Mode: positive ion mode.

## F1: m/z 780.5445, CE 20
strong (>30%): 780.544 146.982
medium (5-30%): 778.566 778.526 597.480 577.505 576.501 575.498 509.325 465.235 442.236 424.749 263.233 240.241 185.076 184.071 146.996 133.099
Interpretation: Likely the lipid PC 34:2 (C42H80NO8P, [M+Na]+). Another ion of the same compound would help confirm this. (p = 0.89). Eluted at 19.0 min.
Fragment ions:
  780.544 = C42H80NNaO8P+ (precursor)
  465.235 = C23H39NaO6P+
  263.233 = C16H32NaO+
  146.982 = C2H5NaO4P+

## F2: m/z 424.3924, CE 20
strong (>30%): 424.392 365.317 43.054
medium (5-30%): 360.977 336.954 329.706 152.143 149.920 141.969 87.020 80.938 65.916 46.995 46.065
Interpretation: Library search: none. No formula scored well. By mass alone: 46.065 C2H8N+, 43.054 C3H7+. Eluted at 19.0 min.

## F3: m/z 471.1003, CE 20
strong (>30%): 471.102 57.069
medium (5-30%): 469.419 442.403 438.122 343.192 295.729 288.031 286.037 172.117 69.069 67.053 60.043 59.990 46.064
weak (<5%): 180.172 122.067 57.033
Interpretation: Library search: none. No formula scored well. By mass alone: 69.069 C5H9+, 67.053 C5H7+, 57.069 C4H9+, 57.033 C3H5O+. Eluted at 19.0 min.

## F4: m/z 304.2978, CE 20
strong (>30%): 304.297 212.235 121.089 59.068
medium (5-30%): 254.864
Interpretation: Best ion formula, uncertain: C21H38N+. A better scan would help confirm this. Eluted at 19.1 min.

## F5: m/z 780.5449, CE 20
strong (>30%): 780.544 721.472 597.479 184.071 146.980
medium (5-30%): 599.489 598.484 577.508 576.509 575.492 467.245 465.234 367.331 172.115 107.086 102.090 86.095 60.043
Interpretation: A weak lead: PC 34:2, C42H80NO8P, [M+Na]+. (p = 0.55). Eluted at 19.1 min.
Fragment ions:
  780.544 = C42H80NNaO8P+ (precursor)
  721.472 = C39H71NaO8P+ (loss of C3H9N)
  465.234 = C23H39NaO6P+
  146.980 = C2H5NaO4P+
  107.086 = C8H11+
  102.090 = C5H12NO+
  60.043 = C2H6NO+

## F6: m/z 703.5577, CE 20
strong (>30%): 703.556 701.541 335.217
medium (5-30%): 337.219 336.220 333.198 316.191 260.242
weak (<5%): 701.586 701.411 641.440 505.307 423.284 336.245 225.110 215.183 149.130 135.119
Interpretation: Ion C45H76NaO4+, likely [M+Na]+ of C45H76O4; structure open. (p = 0.72). Eluted at 19.1 min.
Fragment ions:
  703.556 = C45H76NaO4+ (precursor)
  423.284 = C26H40NaO3+
  335.217 = C18H32NaO4+
  225.110 = C12H17O4+

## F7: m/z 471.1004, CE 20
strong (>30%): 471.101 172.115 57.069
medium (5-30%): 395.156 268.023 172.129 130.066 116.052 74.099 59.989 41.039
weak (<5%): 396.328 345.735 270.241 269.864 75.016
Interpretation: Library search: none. No formula scored well. Precursor loses C8H13NO5 to 268.023. By mass alone: 57.069 C4H9+. Eluted at 19.1 min.

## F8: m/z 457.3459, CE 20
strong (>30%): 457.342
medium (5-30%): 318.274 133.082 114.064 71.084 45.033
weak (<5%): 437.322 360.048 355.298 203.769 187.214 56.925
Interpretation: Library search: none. No formula scored well. By mass alone: 71.084 C5H11+, 45.033 C2H5O+. Eluted at 19.1 min.

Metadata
Species: Homo sapiens
MS platform: Bruker TIMS tof MS
Preparation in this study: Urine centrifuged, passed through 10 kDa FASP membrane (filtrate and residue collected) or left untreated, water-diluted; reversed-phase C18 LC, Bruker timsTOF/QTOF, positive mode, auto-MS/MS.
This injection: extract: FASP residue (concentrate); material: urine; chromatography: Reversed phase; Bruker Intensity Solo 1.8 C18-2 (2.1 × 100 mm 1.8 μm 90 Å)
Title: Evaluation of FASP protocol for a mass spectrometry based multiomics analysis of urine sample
